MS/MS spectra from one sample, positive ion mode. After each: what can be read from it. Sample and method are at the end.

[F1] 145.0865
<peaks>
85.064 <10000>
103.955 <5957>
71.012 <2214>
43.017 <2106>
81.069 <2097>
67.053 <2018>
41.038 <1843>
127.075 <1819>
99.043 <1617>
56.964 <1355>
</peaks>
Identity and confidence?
Ion C7H13O3+, likely [M+H]+ of C7H12O3; structure open. Confidence 0.81. RT 1.8 min.
Peak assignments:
127.075 C7H11O2+
99.043 C5H7O2+
85.064 C5H9O+
81.069 C6H9+
71.012 C3H3O2+
67.053 C5H7+
43.017 C2H3O+
41.038 C3H5+

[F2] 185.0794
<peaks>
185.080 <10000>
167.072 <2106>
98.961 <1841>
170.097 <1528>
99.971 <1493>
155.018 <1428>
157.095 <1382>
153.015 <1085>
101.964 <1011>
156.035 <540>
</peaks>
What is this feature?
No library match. No formula scored well. RT 1.8 min.

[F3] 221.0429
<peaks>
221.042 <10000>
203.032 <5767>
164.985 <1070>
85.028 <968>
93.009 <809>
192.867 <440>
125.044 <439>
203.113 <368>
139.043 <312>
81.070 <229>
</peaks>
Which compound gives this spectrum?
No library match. Ranked ion formulas (unconfirmed): C6H14KO6+, score 0.66; C9H10NaO5+, score 0.11. Top candidate: [M+K]+ of C6H14O6. If C6H14KO6+: main product ions: 203.032 C6H12KO5+, 125.044 C3H9O5+, 93.009 C4H6K+, 85.028 C4H5O2+. Precursor loses H2O to 203.032. RT 1.8 min.

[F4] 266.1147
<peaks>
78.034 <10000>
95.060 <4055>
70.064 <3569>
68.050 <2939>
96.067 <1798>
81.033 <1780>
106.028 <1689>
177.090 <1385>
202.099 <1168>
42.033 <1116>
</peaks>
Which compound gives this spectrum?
Ion C12H16N3O4+, likely [M+H]+ of C12H15N3O4; structure open. Confidence 0.90. RT 2.0 min.
Peak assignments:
177.090 C11H13O2+
106.028 C6H4NO+
95.060 C5H7N2+
81.033 C5H5O+
78.034 C5H4N+
70.064 C4H8N+
68.050 C4H6N+
42.033 C2H4N+
Possible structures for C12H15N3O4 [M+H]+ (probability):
CC#Cc1cn(C2CC(O)C(CO)O2)c(=O)nc1N, p=0.10
other, p=0.90

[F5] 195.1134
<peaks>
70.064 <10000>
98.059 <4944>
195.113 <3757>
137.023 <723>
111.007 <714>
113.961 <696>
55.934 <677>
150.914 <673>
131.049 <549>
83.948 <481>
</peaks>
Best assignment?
[M+H]+ of C10H14N2O2; a weak lead is O=C1C2CCCN2C(=O)C2CCCN12 or something close to it. This scan alone may not settle the call. Confidence 0.62. RT 2.1 min.
Peak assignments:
195.113 C10H15N2O2+ precursor
131.049 C9H7O+
98.059 C5H8NO+
70.064 C4H8N+
Possible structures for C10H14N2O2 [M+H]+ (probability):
O=C1C2CCCN2C(=O)C2CCCN12, p=0.62
other, p=0.38

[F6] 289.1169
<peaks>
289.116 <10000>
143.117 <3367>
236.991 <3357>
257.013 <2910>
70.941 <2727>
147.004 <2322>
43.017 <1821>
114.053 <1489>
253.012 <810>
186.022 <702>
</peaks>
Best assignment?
Ion formula C13H18N2NaO4+; adduct and structure open. This ion alone may not settle the call. RT 2.1 min.

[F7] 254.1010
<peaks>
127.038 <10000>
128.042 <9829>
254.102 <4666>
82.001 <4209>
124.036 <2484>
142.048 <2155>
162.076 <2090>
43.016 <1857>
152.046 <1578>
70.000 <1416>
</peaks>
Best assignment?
Ion C10H17NNaO5+, likely [M+Na]+ of C10H17NO5; structure open. This ion alone may not settle the call. Confidence 0.87. RT 2.2 min.
Peak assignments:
254.102 C10H17NNaO5+ precursor
162.076 C6H12NO4+
127.038 C6H7O3+
124.036 C4H7NNaO2+

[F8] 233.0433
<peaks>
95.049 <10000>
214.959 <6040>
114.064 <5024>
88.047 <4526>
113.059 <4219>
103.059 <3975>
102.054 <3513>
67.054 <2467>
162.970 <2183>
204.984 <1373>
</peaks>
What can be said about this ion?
Tentative composition C5H14O8P+. This scan alone may not settle the call. Much of the strong signal is not assigned to this ion. RT 2.3 min.

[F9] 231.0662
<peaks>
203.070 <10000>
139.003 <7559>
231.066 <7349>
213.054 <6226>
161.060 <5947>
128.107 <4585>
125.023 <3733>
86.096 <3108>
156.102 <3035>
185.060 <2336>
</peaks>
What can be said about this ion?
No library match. No formula scored well. Precursor loses H2O to 213.054, CO to 203.070, CH2O2 to 185.060. Fragments with one fitting formula: 156.102 C8H14NO2+, 125.023 C6H5O3+. RT 2.3 min.

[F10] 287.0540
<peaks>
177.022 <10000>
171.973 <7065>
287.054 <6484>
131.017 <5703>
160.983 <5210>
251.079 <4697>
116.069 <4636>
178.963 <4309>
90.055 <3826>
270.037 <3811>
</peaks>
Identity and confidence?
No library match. No formula scored well. Fragments with one fitting formula: 116.069 C5H10NO2+, 90.055 C3H8NO2+. RT 2.4 min.

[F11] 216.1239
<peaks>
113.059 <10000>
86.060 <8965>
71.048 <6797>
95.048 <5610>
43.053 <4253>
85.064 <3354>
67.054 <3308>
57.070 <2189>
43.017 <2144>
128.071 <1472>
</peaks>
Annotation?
Ion C10H18NO4+, likely [M+H]+ of C10H17NO4; structure open. Likely class: Carboxylic acids and derivatives. Confidence 0.89. RT 2.4 min.
Peak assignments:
128.071 C6H10NO2+
113.059 C6H9O2+
95.048 C6H7O+
86.060 C4H8NO+
85.064 C5H9O+
71.048 C4H7O+
67.054 C5H7+
57.070 C4H9+
43.053 C3H7+
43.017 C2H3O+
Possible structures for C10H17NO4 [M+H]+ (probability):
Fuscoatramide, CC(=CC(=O)NCCCC(=O)O)CCO, p=0.22
CC(=O)CCCC(=O)NCCCC(=O)O (in silico), p=0.05
other, p=0.73

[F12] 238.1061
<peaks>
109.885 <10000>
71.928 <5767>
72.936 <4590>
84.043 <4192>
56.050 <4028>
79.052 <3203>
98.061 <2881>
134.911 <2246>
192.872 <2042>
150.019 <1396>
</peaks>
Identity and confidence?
Ion formula C10H17NNaO4+; adduct and structure open. This ion alone may not settle the call. Much of the strong signal is not assigned to this ion. RT 2.4 min.

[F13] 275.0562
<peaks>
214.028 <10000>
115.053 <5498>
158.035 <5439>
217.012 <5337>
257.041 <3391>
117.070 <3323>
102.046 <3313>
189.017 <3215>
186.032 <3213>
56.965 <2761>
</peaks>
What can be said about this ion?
Ion C14H11O6+, likely [M+H]+ of C14H10O6; structure open. RT 2.5 min.

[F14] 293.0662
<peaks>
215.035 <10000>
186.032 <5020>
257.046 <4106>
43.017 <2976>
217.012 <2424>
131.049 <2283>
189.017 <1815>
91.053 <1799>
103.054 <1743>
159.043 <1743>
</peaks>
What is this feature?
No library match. No formula scored well. Fragments with one fitting formula: 103.054 C8H7+, 91.053 C7H7+, 43.017 C2H3O+. Possible markers: 91.053 (benzyl or tropylium). RT 2.6 min.

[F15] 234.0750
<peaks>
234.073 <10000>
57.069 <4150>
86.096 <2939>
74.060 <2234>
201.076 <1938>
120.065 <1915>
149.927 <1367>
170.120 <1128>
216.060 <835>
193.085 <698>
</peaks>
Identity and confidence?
Tentative composition C10H13NNaO4+. This scan alone may not settle the call. RT 2.6 min.

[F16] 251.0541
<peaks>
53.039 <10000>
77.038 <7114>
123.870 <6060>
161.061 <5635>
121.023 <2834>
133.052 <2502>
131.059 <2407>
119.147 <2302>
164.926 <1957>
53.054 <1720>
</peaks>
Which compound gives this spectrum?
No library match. No formula scored well. Fragments with one fitting formula: 131.059 C8H7N2+, 77.038 C6H5+, 53.039 C4H5+. RT 2.7 min.

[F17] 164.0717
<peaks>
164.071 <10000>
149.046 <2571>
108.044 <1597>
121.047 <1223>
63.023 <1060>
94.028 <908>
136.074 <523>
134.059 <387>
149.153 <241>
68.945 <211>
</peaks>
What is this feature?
Tentative composition C9H10NO2+. Confidence 0.86. RT 2.7 min.
Peak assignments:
164.071 C9H10NO2+ precursor
149.046 C8H7NO2+•
134.059 C8H8NO+
108.044 C6H6NO+
94.028 C5H4NO+
63.023 C5H3+
Possible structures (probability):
Adrenalone, CNCC(=O)c1ccc(O)c(O)c1 as [M+H-H2O]+, p=0.30
6-methoxy-2,3-dihydroindol-5-one, COC1=CC2=NCCC2=CC1=O as [M+H]+, p=0.05
6-methoxy-5H-indol-2-ol, COC1=CC2=NC(O)=CC2=CC1 as [M+H]+, p=0.04
other, p=0.61

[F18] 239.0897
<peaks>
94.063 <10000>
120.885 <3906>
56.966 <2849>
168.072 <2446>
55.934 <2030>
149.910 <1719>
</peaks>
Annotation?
Tentative composition C10H16NaO5+. This scan alone may not settle the call. Much of the strong signal is not assigned to this ion. RT 2.8 min.

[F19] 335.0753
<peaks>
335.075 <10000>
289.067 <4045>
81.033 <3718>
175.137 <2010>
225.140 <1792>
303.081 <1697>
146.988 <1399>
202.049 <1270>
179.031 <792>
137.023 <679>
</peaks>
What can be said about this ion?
Tentative composition C14H16NaO8+. Confidence 0.55. RT 2.8 min.
Peak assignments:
335.075 C14H16NaO8+ precursor
289.067 C13H14NaO6+
179.031 C7H8NaO4+
137.023 C7H5O3+
81.033 C5H5O+

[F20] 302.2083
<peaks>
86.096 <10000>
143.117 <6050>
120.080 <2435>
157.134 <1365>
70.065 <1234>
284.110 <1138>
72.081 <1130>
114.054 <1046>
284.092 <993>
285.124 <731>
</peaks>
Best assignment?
Ion C14H28N3O4+, likely [M+H]+ of C14H27N3O4; structure open. This scan alone may not settle the call. Confidence 0.90. RT 2.9 min.
Peak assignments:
157.134 C8H17N2O+
143.117 C7H15N2O+
120.080 C8H10N+
114.054 C5H8NO2+
86.096 C5H12N+
72.081 C4H10N+
70.065 C4H8N+
Possible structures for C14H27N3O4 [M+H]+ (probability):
Gly-Ile-Ile, CCC(C)C(NC(=O)C(NC(=O)CN)C(C)CC)C(=O)O, p=0.11
other, p=0.89

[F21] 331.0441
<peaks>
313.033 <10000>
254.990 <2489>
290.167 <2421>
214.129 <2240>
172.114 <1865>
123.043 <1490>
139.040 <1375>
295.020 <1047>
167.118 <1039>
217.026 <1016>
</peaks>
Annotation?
Ion C14H12NaO8+, likely [M+Na]+ of C14H12O8; structure open. This ion alone may not settle the call. Confidence 0.77. RT 2.9 min.
Peak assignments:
313.033 C14H10NaO7+
123.043 C7H7O2+

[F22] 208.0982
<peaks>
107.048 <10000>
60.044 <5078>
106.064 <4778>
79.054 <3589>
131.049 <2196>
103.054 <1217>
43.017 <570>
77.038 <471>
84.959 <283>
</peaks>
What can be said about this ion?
[M+H]+ of C11H13NO3, probably 3-acetamido-3-phenylpropanoic acid, CC(=O)NC(CC(=O)O)c1ccccc1. Likely class: Phenylpropanoic acids. Confidence 0.76. RT 3.0 min.
Peak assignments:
131.049 C9H7O+
107.048 C7H7O+
106.064 C7H8N+
103.054 C8H7+
79.054 C6H7+ from *c1ccccc1
77.038 C6H5+ phenyl
60.044 C2H6NO+
43.017 C2H3O+
Possible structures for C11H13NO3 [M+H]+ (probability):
3-acetamido-3-phenylpropanoic acid, CC(=O)NC(CC(=O)O)c1ccccc1, p=0.76
other, p=0.24

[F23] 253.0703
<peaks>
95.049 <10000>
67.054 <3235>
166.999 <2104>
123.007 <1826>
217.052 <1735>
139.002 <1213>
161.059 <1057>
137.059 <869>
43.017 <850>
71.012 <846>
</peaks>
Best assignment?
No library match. Ranked ion formulas (unconfirmed): C12H13O6+, score 0.46. Fragments with one fitting formula: 71.012 C3H3O2+, 67.054 C5H7+, 43.017 C2H3O+. RT 3.3 min.

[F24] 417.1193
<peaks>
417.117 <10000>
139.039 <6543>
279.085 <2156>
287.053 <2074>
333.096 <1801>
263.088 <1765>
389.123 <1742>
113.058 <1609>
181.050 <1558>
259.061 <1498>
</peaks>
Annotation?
Ion C21H21O9+, likely [M+H]+ of C21H20O9; structure open. Confidence 0.88. RT 3.3 min.
Peak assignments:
417.117 C21H21O9+ precursor
389.123 C20H21O8+
333.096 C17H17O7+
287.053 C15H11O6+
279.085 C14H15O6+
259.061 C14H11O5+
139.039 C7H7O3+
113.058 C6H9O2+

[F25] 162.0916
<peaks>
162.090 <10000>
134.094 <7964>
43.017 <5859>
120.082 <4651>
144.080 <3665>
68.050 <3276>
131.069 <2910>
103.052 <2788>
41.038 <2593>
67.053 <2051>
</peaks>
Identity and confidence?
Ion C10H12NO+, likely [M+H]+ of C10H11NO; structure open. RT 3.4 min.

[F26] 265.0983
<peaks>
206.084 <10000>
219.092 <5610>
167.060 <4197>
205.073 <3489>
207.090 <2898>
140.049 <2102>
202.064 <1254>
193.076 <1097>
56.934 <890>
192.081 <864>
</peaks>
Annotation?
[M+H]+ of C16H12N2O2, probably Perlolyrine, OCc1ccc(-c2nccc3c2[nH]c2ccccc23)o1. Confidence 0.75. RT 3.6 min.
Peak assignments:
219.092 C15H11N2+
206.084 C14H10N2+•
202.064 C15H8N+
193.076 C13H9N2+
192.081 C14H10N+
167.060 C11H7N2+ from *c1nccc2c1[nH]c1ccccc12
140.049 C10H6N+
Possible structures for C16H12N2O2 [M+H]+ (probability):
Perlolyrine, OCc1ccc(-c2nccc3c2[nH]c2ccccc23)o1, p=0.75
[2-(9H-pyrido[3,4-b]indol-1-yl)furan-3-yl]methanol, OCc1ccoc1-c1nccc2c1[nH]c1ccccc12, p=0.03
other, p=0.22

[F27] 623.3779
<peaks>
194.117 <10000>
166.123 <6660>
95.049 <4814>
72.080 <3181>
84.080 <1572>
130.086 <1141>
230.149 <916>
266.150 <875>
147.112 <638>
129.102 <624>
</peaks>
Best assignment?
Tentative composition C30H51N6O8+. Confidence 0.54. RT 3.6 min.
Peak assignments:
230.149 C10H20N3O3+
194.117 C11H16NO2+
166.123 C10H16NO+
147.112 C6H15N2O2+
130.086 C6H12NO2+
129.102 C6H13N2O+
95.049 C6H7O+
84.080 C5H10N+
72.080 C4H10N+

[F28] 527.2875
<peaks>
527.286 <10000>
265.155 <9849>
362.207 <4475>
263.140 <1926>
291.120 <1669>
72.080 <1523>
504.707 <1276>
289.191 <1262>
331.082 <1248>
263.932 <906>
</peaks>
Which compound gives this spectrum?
[M+H]+ of C28H38N4O6; a weak lead is Bilaid C, CC(C)C(NC(=O)C(N)Cc1ccc(O)cc1)C(=O)NC(C(=O)NC(Cc1ccccc1)C(=O)O)C(C)C or something close to it. Likely class: Carboxylic acids and derivatives. This scan alone may not settle the call. Confidence 0.51. RT 3.6 min.
Peak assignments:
527.286 C28H39N4O6+ precursor
362.207 C19H28N3O4+
289.191 C17H25N2O2+
265.155 C14H21N2O3+
72.080 C4H10N+
Possible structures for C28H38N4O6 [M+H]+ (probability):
Bilaid C, CC(C)C(NC(=O)C(N)Cc1ccc(O)cc1)C(=O)NC(C(=O)NC(Cc1ccccc1)C(=O)O)C(C)C, p=0.51
other, p=0.49

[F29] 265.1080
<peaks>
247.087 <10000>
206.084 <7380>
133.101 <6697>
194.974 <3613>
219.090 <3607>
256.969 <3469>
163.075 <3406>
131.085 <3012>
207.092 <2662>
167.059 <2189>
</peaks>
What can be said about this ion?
Tentative composition C14H17O5+. RT 3.7 min.

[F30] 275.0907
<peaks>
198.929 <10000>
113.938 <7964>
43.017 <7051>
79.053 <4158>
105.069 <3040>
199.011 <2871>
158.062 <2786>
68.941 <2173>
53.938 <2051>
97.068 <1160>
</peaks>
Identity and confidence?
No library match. No formula scored well. Fragments with one fitting formula: 79.053 C6H7+. RT 3.8 min.

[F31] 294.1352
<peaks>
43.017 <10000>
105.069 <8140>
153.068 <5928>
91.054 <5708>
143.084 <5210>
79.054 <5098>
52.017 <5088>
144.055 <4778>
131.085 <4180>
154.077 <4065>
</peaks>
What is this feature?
Ion C15H20NO5+, likely [M+H]+ of C15H19NO5; structure open. Confidence 0.73. RT 3.8 min.
Peak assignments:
154.077 C12H10+•
144.055 C10H8O+•
143.084 C11H11+
131.085 C10H11+
105.069 C8H9+
91.054 C7H7+
79.054 C6H7+
52.017 C3H2N+
43.017 C2H3O+

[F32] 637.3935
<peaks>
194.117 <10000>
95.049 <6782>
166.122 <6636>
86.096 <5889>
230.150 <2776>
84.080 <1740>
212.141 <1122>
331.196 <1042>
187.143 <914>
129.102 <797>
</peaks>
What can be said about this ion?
Tentative composition C31H53N6O8+. Confidence 0.57. RT 3.9 min.
Peak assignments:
331.196 C14H27N4O5+
230.150 C10H20N3O3+
194.117 C11H16NO2+
187.143 C9H19N2O2+
166.122 C10H16NO+
129.102 C6H13N2O+
95.049 C6H7O+
86.096 C5H12N+
84.080 C5H10N+

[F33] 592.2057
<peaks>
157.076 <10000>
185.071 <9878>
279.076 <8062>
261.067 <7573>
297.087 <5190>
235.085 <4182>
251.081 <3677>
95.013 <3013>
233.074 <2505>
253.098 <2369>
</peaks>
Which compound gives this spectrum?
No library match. No formula scored well. Fragments with one fitting formula: 95.013 C5H3O2+. RT 3.9 min.

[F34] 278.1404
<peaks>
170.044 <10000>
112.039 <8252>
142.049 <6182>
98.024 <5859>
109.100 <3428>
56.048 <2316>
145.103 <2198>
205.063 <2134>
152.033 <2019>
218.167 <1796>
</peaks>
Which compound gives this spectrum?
Ion C15H20NO4+, likely [M+H]+ of C15H19NO4; structure open. Confidence 0.80. RT 4.0 min.
Peak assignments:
170.044 C7H8NO4+
152.033 C7H6NO3+
142.049 C6H8NO3+
112.039 C5H6NO2+
109.100 C8H13+
98.024 C4H4NO2+
56.048 C3H6N+

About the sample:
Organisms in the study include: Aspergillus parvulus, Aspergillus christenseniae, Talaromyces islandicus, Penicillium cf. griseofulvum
Acquired on: 6545 Q-TOF LC/MS
Dataset: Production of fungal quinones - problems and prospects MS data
Tags: Penicillium, quinones, toluquinone, terreic acid, anthraquinones
